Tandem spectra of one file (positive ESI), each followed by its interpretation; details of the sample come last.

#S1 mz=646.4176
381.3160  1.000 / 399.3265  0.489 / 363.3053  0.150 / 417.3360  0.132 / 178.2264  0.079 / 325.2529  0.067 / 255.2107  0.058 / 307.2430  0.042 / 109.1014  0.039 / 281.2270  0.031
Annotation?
Likely formula C33H56O11 ([M+NH4]+, ion C33H60NO11+). Energy setting: 30.

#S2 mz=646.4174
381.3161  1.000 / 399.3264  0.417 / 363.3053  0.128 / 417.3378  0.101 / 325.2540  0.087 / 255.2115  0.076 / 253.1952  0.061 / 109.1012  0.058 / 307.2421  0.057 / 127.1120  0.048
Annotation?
Likely formula C33H56O11 ([M+NH4]+, ion C33H60NO11+). Energy setting: 30.

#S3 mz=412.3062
341.2476  1.000 <C23H33O2+ (loss of H9NO3)> / 255.2107  0.153 / 98.9756  0.125 / 116.9859  0.117 / 389.2006  0.110 / 359.2585  0.107 <C23H35O3+ (loss of 2 H2O + NH3)> / 323.2369  0.096 <C23H31O+ (loss of H11NO4)> / 407.2101  0.070 / 159.1166  0.060 <C12H15+> / 281.2257  0.057
Identity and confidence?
Likely formula C23H38O5 ([M+NH4]+, ion C23H42NO5+). Likely class: Steroids and steroid derivatives. Energy setting: 30.
Chance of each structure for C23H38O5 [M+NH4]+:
- Noravicholic acid, CC(CC(=O)O)C1C(O)CC2C3C(O)CC4CC(O)CCC4(C)C3CCC21C: 10%
- Norcholic acid, CC(CC(=O)O)C1CCC2C3C(O)CC4CC(O)CCC4(C)C3CC(O)C12C: 5%
- none of these: 85%

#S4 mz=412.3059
341.2475  1.000 <C23H33O2+ (loss of H9NO3)> / 116.9861  0.193 / 98.9755  0.147 / 255.2105  0.140 / 389.1996  0.130 / 237.1460  0.108 / 359.2580  0.106 <C23H35O3+ (loss of 2 H2O + NH3)> / 323.2364  0.105 / 159.1166  0.094 <C12H15+> / 199.1479  0.085 <C15H19+>
What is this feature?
Likely formula C23H38O5 ([M+NH4]+, ion C23H42NO5+). Likely class: Steroids and steroid derivatives. Energy setting: 30.
Chance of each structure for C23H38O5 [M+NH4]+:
- Noravicholic acid, CC(CC(=O)O)C1C(O)CC2C3C(O)CC4CC(O)CCC4(C)C3CCC21C: 10%
- Norcholic acid, CC(CC(=O)O)C1CCC2C3C(O)CC4CC(O)CCC4(C)C3CC(O)C12C: 5%
- none of these: 85%

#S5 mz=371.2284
89.0600  1.000 <C4H9O2+> / 133.0862  0.414 <C6H13O3+> / 98.9757  0.229 / 116.9862  0.215 / 325.1330  0.091 / 134.9968  0.089 / 56.9649  0.070 / 343.1439  0.068 / 87.0441  0.058 <C4H7O2+> / 353.2479  0.047
Annotation?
Ion formula probably C16H35O9+. Energy setting: 30.

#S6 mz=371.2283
89.0599  1.000 <C4H9O2+> / 133.0861  0.366 <C6H13O3+> / 98.9755  0.240 / 116.9860  0.195 / 325.1321  0.096 / 134.9962  0.086 / 343.1431  0.085 / 248.8999  0.057 / 348.1574  0.053 / 87.0439  0.049 <C4H7O2+>
What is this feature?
Ion formula probably C16H35O9+. Energy setting: 30.

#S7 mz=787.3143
405.1522  1.000 <C19H26NaO8+> / 229.1200  0.126 <C13H18NaO2+> / 387.1415  0.082 <C19H24NaO7+>
Identity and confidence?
Ion formula probably C38H52NaO16+. Energy setting: 20.

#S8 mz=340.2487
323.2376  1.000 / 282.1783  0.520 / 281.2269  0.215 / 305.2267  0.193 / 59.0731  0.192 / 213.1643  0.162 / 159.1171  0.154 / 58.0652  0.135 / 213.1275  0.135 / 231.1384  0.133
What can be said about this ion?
The ion is C19H34NO4+. Much of the strong signal is not assigned to this ion. Energy setting: 10.

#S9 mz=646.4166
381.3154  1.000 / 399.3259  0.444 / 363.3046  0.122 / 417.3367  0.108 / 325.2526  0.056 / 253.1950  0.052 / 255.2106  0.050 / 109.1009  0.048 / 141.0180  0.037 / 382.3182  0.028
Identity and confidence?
Likely formula C33H56O11 ([M+NH4]+, ion C33H60NO11+). Energy setting: 30.

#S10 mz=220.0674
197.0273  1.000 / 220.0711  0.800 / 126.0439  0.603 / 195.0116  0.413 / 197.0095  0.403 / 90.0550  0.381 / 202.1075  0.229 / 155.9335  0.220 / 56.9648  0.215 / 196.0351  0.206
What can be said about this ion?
Fragments with one fitting formula: 90.0550 C3H8NO2+. Formula: undetermined. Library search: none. Energy setting: 20.

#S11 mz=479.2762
418.2594  1.000 <C24H36NO5+ (loss of CH3NO2)> / 479.2754  0.772 <precursor> / 255.0980  0.514 <C11H15N2O5+> / 462.2495  0.481 <C25H36NO7+ (loss of NH3)> / 347.2335  0.407 <C20H31N2O3+ (loss of C5H8O4)> / 439.0905  0.368 / 330.2069  0.188 <C20H28NO3+ (loss of C5H11NO4)> / 457.1009  0.165 / 322.0819  0.122 / 395.1007  0.119
Which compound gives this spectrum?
Likely formula C25H39N2O7 ([M]+, ion C25H39N2O7+). A better scan would help confirm this. Energy setting: 20.

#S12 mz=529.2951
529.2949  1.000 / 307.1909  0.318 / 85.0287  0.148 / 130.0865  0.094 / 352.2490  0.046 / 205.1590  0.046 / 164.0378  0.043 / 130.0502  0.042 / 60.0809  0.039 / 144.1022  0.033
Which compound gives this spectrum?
Candidate ion formulas, none certain: C26H45N2O7S+, score 0.76. Under C26H45N2O7S+: assigned ions: 352.2490 C20H34NO4+, 307.1909 C18H27O4+, 205.1590 C14H21O+, 164.0378 C5H10NO3S+, 144.1022 C7H14NO2+, 130.0865 C6H12NO2+, 130.0502 C5H8NO3+, 85.0287 C4H5O2+, 60.0809 C3H10N+. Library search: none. Energy setting: 25.

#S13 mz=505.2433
329.2113  1.000 <C21H29O3+ (loss of C6H8O6)> / 505.2434  0.329 <precursor> / 341.2113  0.024
What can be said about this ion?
Likely formula C27H36O9 ([M+H]+, ion C27H37O9+). Energy setting: 20.

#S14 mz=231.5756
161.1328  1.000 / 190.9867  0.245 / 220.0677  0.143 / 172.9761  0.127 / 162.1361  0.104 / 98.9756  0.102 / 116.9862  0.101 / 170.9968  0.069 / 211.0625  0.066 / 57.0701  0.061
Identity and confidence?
Formula: undetermined. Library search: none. Energy setting: 20.

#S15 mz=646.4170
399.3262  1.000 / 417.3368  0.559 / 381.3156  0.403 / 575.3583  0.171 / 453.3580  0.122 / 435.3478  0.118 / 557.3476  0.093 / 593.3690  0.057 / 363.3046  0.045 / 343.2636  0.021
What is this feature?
Likely formula C33H56O11 ([M+NH4]+, ion C33H60NO11+). Energy setting: 15.

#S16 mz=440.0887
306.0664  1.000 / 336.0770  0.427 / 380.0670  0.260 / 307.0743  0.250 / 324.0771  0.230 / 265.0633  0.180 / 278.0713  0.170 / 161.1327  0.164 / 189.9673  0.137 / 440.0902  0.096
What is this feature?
Neutral losses: C2H4O2 to 380.0670. Fragments with one fitting formula: 161.1327 C12H17+. Formula: undetermined. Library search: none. Energy setting: 20.

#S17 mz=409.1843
409.1839  1.000 <precursor> / 209.1172  0.016 <C12H17O3+> / 251.1279  0.010 <C14H19O4+ (loss of C2H15KO5)> / 367.1388  0.009
What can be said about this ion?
Likely Octaethylene glycol, OCCOCCOCCOCCOCCOCCOCCOCCO (C16H34O9, [M+K]+). Another ion of the same compound would help confirm this. Energy setting: 20.

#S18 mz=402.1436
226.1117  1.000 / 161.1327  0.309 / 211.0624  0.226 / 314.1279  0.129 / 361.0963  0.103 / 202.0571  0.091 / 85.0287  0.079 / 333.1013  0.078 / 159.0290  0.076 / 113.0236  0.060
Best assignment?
Neutral losses: C6H8O6 to 226.1117. Fragments with one fitting formula: 161.1327 C12H17+, 159.0290 C6H7O5+, 113.0236 C5H5O3+, 85.0287 C4H5O2+. Candidate ion formulas, none certain: C14H28NO10S+, score 0.17. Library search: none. Energy setting: 20.

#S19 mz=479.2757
123.0554  1.000 <C6H7N2O+> / 286.2165  0.352 <C19H28NO+ (loss of C6H11NO6)> / 146.0601  0.216 <C9H8NO+> / 174.0914  0.142 <C11H12NO+> / 160.0757  0.130 <C10H10NO+> / 188.1070  0.120 <C12H14NO+> / 80.0496  0.104 <C5H6N+> / 106.0288  0.100 <C6H4NO+> / 85.0286  0.098 <C4H5O2+> / 330.2060  0.095 <C20H28NO3+ (loss of C5H11NO4)>
Annotation?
Likely formula C25H39N2O7 ([M]+, ion C25H39N2O7+). Energy setting: 60.

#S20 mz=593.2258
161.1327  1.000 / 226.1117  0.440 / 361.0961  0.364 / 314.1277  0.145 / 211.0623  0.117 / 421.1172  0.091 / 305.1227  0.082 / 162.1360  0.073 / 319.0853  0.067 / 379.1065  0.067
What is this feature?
Fragments with one fitting formula: 161.1327 C12H17+. Formula: undetermined. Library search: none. Energy setting: 30.

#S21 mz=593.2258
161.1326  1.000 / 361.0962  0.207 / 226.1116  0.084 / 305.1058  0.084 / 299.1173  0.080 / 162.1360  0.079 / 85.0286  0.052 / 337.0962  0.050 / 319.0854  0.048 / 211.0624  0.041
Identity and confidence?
Fragments with one fitting formula: 161.1326 C12H17+, 85.0286 C4H5O2+. Formula: undetermined. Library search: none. Energy setting: 40.

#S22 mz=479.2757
479.2750  1.000 <precursor> / 418.2591  0.453 <C24H36NO5+ (loss of CH3NO2)> / 462.2489  0.306 <C25H36NO7+ (loss of NH3)> / 255.0978  0.208 <C11H15N2O5+> / 347.2333  0.180 <C20H31N2O3+ (loss of C5H8O4)> / 330.2065  0.051 <C20H28NO3+ (loss of C5H11NO4)> / 439.0898  0.028 / 303.1939  0.025 / 329.2224  0.015 / 438.0923  0.015
Identity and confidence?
Likely formula C25H39N2O7 ([M]+, ion C25H39N2O7+). A better scan would help confirm this. Energy setting: 15.

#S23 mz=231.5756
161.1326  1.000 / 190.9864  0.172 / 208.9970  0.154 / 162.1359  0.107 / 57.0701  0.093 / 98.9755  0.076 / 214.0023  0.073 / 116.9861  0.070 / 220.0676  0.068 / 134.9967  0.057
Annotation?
Formula: undetermined. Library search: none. Energy setting: 20.

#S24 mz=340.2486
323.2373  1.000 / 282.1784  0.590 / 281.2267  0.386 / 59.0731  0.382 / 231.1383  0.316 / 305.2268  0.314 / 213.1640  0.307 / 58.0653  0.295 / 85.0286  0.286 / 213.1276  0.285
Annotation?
The ion is C19H34NO4+. Much of the strong signal is not assigned to this ion. Energy setting: 15.

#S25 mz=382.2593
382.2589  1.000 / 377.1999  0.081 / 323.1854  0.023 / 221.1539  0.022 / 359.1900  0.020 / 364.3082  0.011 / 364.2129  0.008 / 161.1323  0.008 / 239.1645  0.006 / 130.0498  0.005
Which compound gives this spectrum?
Neutral losses: C3H9N to 323.1854. Fragments with one fitting formula: 161.1323 C12H17+, 130.0498 C5H8NO3+. Formula: undetermined. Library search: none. Energy setting: 15.

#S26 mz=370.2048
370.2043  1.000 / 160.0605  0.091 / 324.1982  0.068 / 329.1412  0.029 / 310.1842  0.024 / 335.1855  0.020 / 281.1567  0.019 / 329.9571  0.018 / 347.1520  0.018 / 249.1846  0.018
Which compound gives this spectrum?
Ion formula probably C19H32NO4S+. A better scan would help confirm this. Energy setting: 10.

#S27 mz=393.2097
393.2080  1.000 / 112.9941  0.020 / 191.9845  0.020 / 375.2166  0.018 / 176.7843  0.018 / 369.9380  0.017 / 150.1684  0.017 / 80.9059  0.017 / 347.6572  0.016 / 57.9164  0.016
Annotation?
Ion formula probably C16H34NaO9+. Another ion of the same compound would help confirm this. Energy setting: 10.

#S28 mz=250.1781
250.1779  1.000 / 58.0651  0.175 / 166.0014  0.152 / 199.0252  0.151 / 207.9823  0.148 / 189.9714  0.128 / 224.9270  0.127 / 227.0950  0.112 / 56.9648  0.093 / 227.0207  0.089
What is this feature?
Fragments with one fitting formula: 58.0651 C3H8N+. Formula: undetermined. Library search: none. Energy setting: 30.

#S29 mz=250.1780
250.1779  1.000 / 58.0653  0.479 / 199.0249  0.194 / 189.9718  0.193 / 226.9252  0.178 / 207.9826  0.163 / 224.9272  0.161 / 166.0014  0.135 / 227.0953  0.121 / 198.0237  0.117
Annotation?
Fragments with one fitting formula: 58.0653 C3H8N+. Formula: undetermined. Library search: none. Energy setting: 30.

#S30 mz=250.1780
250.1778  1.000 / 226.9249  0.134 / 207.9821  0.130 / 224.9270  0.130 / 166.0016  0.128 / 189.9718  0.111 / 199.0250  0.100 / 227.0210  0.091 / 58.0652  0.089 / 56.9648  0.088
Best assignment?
Fragments with one fitting formula: 58.0652 C3H8N+. Formula: undetermined. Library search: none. Energy setting: 30.

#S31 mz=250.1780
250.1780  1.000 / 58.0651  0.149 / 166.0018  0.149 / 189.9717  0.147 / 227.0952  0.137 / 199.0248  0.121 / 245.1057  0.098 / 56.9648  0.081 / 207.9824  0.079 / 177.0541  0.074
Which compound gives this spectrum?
Fragments with one fitting formula: 58.0651 C3H8N+. Formula: undetermined. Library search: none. Energy setting: 30.

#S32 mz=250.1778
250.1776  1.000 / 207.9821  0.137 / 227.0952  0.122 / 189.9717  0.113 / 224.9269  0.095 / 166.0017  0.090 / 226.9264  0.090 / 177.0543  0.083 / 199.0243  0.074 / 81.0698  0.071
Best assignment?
Fragments with one fitting formula: 81.0698 C6H9+. Formula: undetermined. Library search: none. Energy setting: 30.

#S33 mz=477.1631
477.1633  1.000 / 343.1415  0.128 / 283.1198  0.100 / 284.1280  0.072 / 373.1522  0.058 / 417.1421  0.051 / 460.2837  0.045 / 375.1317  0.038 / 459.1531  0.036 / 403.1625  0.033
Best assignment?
Neutral losses: H2O to 459.1531, C2H4O2 to 417.1421, C2H2O3 to 403.1625. Candidate ion formulas, none certain: C22H29N4O4S2+, score 0.18. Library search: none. Energy setting: 10.

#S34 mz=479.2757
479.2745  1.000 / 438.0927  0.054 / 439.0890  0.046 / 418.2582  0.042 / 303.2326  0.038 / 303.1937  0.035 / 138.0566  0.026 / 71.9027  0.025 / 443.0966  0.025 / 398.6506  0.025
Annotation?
The ion is C25H39N2O7+. A better scan would help confirm this. Energy setting: 10.

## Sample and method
Species named by the depositors: Homo sapiens
Project: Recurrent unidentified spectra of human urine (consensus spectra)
